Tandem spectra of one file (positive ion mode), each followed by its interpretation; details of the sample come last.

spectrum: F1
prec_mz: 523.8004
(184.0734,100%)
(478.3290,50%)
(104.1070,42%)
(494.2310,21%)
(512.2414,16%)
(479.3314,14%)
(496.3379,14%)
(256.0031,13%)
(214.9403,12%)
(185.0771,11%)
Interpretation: Fragments with one fitting formula: 104.1070 C5H14NO+. Commonly read as 104.1070 (choline), though other structures fit. No confident formula. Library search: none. RT 216 s.

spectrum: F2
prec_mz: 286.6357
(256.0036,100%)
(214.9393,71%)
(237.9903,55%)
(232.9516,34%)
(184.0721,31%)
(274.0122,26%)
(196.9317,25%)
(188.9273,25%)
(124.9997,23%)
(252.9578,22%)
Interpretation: No confident formula. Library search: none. RT 198 s.

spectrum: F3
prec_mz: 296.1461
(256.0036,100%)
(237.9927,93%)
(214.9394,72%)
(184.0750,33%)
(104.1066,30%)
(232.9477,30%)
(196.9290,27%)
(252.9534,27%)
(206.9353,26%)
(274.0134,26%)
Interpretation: Fragments with one fitting formula: 104.1066 C5H14NO+. Commonly read as 104.1066 (choline), though other structures fit. No confident formula. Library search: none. RT 219 s.

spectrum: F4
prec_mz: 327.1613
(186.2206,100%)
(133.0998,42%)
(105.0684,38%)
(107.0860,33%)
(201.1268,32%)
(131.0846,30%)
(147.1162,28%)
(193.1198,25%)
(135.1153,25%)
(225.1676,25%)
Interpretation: Fragments with one fitting formula: 147.1162 C11H15+, 107.0860 C8H11+. No confident formula. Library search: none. RT 328 s.

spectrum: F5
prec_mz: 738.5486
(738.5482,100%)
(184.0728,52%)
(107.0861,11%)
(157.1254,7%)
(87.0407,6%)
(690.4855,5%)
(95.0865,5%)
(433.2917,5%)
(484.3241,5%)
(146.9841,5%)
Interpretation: Fragments with one fitting formula: 107.0861 C8H11+, 95.0865 C7H11+. No confident formula. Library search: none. RT 450 s.

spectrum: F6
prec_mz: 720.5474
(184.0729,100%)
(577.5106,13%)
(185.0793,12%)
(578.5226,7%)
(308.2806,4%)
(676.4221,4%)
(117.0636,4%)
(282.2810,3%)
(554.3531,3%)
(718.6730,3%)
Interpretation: Tentatively the lipid PC 31:0 (C39H78NO8P, [M+H]+). This scan alone may not settle the call. (p = 0.61). RT 420 s.
Assigned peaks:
- 578.5226 = C33H73NO4P+
- 184.0729 = C5H15NO4P+

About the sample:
Sample origin: Mus musculus
MS platform: impact
Sample: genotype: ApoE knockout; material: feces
Dataset: ApoE-Knockout Mice Hypoxia Antibiotics
